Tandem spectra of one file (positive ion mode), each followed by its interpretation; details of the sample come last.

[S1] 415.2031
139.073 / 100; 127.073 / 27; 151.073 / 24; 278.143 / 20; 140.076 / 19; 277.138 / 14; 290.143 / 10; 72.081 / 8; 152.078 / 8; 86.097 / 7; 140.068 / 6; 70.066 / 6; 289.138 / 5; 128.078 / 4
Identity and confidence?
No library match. No confident formula. By mass alone: 86.097 C5H12N+, 72.081 C4H10N+, 70.066 C4H8N+. tR 7.3 min.

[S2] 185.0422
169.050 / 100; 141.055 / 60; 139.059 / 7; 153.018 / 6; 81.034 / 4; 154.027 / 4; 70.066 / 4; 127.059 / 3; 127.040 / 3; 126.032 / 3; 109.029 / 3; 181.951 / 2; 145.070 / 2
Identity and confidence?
Best ion formula, uncertain: C6H10NaO5+. Another ion of the same compound would help confirm this. Some main peaks are unassigned, so the spectrum may be mixed. tR 6.1 min.

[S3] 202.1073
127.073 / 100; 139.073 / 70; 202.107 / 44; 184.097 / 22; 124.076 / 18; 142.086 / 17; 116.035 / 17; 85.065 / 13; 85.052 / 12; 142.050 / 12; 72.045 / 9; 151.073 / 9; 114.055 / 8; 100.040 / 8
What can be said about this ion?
Composition C9H16NO4+; not identified further. A better scan would help confirm this. Some main peaks are unassigned, so the spectrum may be mixed. tR 6.8 min.

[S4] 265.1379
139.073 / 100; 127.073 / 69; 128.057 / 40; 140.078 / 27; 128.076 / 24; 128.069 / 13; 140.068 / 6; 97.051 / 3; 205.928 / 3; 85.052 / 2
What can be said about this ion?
Tentatively Nc1nc(N)nc(NCNc2nc(N)nc(N)n2)n1 (C7H12N12, [M+H]+). Estimated probability 0.63. tR 1.6 min.
Ranked candidates for C7H12N12 [M+H]+: Nc1nc(N)nc(NCNc2nc(N)nc(N)n2)n1 0.63 | something else 0.37

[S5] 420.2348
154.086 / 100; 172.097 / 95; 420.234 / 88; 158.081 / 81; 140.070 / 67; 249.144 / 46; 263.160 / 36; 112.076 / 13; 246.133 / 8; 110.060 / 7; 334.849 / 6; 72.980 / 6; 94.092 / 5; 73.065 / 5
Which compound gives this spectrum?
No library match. No confident formula. By mass alone: 172.097 C8H14NO3+, 158.081 C7H12NO3+, 154.086 C8H12NO2+, 140.070 C7H10NO2+, 112.076 C6H10NO+, 110.060 C6H8NO+, 73.065 C4H9O+. tR 4.9 min.

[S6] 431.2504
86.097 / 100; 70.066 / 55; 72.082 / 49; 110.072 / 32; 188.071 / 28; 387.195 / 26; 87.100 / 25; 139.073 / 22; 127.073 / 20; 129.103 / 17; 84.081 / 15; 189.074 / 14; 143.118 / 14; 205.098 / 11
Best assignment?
[M+H]+ of C19H34N4O7; a weak lead is CCC(C)C(N)C(=O)NC(C)C(=O)NC(C(=O)NC(CCC(=O)O)C(=O)O)C(C)C or something close to it. A better scan would help confirm this. Estimated probability 0.50. tR 7.6 min.

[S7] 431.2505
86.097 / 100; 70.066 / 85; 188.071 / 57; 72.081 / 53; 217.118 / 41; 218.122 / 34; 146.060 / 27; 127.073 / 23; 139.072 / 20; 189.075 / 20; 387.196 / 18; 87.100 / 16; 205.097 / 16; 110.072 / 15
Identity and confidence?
[M+H]+ of C19H34N4O7; a weak lead is CCC(C)C(N)C(=O)NC(C)C(=O)NC(C(=O)NC(CCC(=O)O)C(=O)O)C(C)C or something close to it. A better scan would help confirm this. Estimated probability 0.50. tR 7.5 min.

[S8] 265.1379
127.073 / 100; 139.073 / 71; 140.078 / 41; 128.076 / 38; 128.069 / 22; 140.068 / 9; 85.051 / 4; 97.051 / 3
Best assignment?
[M+H]+ of C7H12N12; a weak lead is Nc1nc(N)nc(NCNc2nc(N)nc(N)n2)n1 or something close to it. Estimated probability 0.52. tR 1.6 min.
Ranked candidates for C7H12N12 [M+H]+: Nc1nc(N)nc(NCNc2nc(N)nc(N)n2)n1 0.36 | something else 0.64

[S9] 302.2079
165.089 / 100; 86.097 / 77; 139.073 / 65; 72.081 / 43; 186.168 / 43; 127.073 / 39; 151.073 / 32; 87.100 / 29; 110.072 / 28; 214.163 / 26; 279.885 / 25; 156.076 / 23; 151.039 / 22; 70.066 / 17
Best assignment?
Composition C14H28N3O4+; not identified further. A better scan would help confirm this. tR 7.3 min.

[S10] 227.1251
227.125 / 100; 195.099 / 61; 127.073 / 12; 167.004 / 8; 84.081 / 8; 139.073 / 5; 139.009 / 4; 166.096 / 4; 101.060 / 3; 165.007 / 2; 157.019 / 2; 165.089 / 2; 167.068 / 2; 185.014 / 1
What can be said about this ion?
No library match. No confident formula. Precursor loses CH4O to 195.099. By mass alone: 101.060 C5H9O2+. tR 1.6 min.

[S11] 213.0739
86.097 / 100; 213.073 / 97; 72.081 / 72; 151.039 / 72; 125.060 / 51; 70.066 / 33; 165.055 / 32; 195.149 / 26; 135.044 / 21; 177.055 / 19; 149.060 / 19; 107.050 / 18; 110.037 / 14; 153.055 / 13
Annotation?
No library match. No confident formula. By mass alone: 153.055 C8H9O3+. tR 7.8 min.

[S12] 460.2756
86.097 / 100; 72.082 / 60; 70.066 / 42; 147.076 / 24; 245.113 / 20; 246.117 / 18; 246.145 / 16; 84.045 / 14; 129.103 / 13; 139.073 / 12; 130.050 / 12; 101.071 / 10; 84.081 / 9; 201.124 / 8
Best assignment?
Best ion formula, uncertain: C20H38N5O7+. A better scan would help confirm this. Estimated probability 0.58. tR 7.5 min.

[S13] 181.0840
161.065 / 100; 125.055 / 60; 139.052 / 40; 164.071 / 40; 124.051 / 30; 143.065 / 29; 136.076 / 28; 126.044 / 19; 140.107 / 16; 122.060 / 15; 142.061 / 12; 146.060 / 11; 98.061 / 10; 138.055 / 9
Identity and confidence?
Best ion formula, uncertain: C8H14NaO3+. This spectrum alone may not be enough to confirm it. Some main peaks are unassigned, so the spectrum may be mixed. tR 7.8 min.

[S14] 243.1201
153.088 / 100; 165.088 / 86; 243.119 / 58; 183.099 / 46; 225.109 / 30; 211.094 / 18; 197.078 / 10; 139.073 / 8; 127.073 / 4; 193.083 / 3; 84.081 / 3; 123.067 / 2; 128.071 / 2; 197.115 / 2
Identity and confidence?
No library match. Candidate ion formulas, none certain: C10H20NaO5+ (score 0.13, explains 60%). Precursor loses H2O to 225.109, CH4O to 211.094, C2H6O to 197.078, C2H4O2 to 183.099. tR 1.9 min.

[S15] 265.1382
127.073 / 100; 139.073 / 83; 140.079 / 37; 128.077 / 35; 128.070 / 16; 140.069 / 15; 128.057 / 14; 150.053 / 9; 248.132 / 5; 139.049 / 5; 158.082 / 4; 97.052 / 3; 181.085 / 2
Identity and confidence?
Tentatively Nc1nc(N)nc(NCNc2nc(N)nc(N)n2)n1 (C7H12N12, [M+H]+). Estimated probability 0.62. tR 2.0 min.
Ranked candidates for C7H12N12 [M+H]+: Nc1nc(N)nc(NCNc2nc(N)nc(N)n2)n1 0.62 | something else 0.38

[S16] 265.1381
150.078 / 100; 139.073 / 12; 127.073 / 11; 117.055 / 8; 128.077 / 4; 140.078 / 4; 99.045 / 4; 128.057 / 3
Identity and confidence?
Ion C7H13N12+, likely [M+H]+ of C7H12N12; structure open. Estimated probability 0.88. tR 7.0 min.
Ranked candidates for C7H12N12 [M+H]+: Nc1nc(N)nc(NCNc2nc(N)nc(N)n2)n1 0.60 | something else 0.40

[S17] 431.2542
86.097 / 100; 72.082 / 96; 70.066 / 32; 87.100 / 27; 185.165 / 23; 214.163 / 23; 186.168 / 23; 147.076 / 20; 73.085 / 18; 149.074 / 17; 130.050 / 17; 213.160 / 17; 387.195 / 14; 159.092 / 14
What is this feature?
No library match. No confident formula. By mass alone: 159.092 C10H11N2+, 147.076 C5H11N2O3+, 130.050 C5H8NO3+, 86.097 C5H12N+. Commonly read as 86.097 (leucine or isoleucine immonium), though other structures fit. tR 7.6 min.

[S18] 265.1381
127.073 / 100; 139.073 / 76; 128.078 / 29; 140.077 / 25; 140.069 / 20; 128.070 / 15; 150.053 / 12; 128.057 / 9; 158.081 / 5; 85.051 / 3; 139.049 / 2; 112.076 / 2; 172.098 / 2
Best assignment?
Tentatively Nc1nc(N)nc(NCNc2nc(N)nc(N)n2)n1 (C7H12N12, [M+H]+). Estimated probability 0.62. tR 2.1 min.
Ranked candidates for C7H12N12 [M+H]+: Nc1nc(N)nc(NCNc2nc(N)nc(N)n2)n1 0.62 | something else 0.38

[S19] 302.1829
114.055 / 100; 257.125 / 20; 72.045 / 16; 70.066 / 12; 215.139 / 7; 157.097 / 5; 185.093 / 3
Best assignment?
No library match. No confident formula. Precursor loses C2H7N to 257.125. By mass alone: 114.055 C5H8NO2+, 72.045 C3H6NO+. tR 3.4 min.

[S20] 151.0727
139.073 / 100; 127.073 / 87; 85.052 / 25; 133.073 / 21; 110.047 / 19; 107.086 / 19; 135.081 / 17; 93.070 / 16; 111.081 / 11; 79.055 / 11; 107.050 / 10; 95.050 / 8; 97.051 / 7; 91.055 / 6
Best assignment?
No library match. No confident formula. By mass alone: 111.081 C7H11O+, 107.050 C7H7O+, 97.051 C3H5N4+, 95.050 C6H7O+, 79.055 C6H7+. tR 7.4 min.

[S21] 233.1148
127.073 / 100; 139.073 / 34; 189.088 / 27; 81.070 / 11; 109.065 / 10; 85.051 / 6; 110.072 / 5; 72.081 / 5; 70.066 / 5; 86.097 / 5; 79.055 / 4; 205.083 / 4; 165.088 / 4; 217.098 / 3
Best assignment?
Best ion formula, uncertain: C10H13N6O+. Estimated probability 0.59. tR 7.3 min.

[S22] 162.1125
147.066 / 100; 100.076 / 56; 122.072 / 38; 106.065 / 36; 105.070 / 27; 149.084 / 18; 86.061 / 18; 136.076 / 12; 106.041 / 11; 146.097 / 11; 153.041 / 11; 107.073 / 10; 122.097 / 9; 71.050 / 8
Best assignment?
Best ion formula, uncertain: C7H16NO3+. Some main peaks are unassigned, so the spectrum may be mixed. tR 2.5 min.

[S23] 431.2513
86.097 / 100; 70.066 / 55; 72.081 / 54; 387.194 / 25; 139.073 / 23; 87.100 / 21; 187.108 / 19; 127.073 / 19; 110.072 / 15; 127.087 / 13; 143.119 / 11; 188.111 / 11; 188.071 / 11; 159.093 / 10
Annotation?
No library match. No confident formula. By mass alone: 127.087 C6H11N2O+, 110.072 C5H8N3+, 86.097 C5H12N+, 72.081 C4H10N+. Commonly read as 86.097 (leucine or isoleucine immonium), though other structures fit. tR 7.6 min.

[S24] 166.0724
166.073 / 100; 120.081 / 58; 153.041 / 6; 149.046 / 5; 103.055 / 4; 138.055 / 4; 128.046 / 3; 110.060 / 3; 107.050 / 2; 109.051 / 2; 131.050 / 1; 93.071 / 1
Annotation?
Best ion formula, uncertain: C6H8N5O+. tR 5.7 min.

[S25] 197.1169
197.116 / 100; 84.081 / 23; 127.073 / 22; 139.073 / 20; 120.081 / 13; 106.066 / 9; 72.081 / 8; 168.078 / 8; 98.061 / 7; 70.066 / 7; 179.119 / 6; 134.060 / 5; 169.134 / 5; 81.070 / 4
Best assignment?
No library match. No confident formula. By mass alone: 120.081 C8H10N+, 81.070 C6H9+, 72.081 C4H10N+. Commonly read as 120.081 (phenylalanine immonium), though other structures fit. tR 2.7 min.

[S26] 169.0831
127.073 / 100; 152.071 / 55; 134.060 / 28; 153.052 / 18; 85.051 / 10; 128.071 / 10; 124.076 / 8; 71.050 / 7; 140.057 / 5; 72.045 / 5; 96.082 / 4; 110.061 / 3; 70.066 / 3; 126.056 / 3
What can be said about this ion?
Ion C5H9N6O+, likely [M+H]+ of C5H8N6O; structure open. Estimated probability 0.78. tR 1.7 min.
Ranked candidates for C5H8N6O [M+H]+: N-(4,6-diamino-1,3,5-triazin-2-yl)acetamide, CC(=O)Nc1nc(N)nc(N)n1 0.32 | something else 0.68

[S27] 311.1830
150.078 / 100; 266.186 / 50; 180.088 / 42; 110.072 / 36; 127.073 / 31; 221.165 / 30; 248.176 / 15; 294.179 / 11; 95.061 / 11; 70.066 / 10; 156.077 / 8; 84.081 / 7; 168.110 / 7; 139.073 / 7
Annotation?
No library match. Candidate ion formulas, none certain: C13H23N6O3+ (score 0.11, explains 83%). By mass alone: 156.077 C6H10N3O2+, 150.078 C6H8N5+, 110.072 C5H8N3+, 95.061 C5H7N2+, 84.081 C5H10N+, 70.066 C4H8N+. Commonly read as 110.072 (histidine immonium), though other structures fit. tR 7.6 min.

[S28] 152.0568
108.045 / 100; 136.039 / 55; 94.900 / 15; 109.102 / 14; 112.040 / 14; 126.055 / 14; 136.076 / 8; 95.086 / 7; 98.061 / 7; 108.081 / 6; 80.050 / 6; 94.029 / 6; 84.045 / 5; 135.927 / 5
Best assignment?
Best ion formula, uncertain: C5H6N5O+. A better scan would help confirm this. Some main peaks are unassigned, so the spectrum may be mixed. tR 3.3 min.

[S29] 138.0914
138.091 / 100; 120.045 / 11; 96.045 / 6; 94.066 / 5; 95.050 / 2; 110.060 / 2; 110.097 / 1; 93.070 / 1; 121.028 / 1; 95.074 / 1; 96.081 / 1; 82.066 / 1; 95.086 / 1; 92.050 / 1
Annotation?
Composition C8H12NO+; not identified further. Estimated probability 0.97. tR 3.2 min.

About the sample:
Organism listed for the study: Streptomyces
Mass spectrometer: Q Exactive
Study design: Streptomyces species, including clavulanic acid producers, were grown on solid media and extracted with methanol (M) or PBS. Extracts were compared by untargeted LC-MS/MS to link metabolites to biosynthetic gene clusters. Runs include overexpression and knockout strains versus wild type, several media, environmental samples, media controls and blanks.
Extract: methanol
Data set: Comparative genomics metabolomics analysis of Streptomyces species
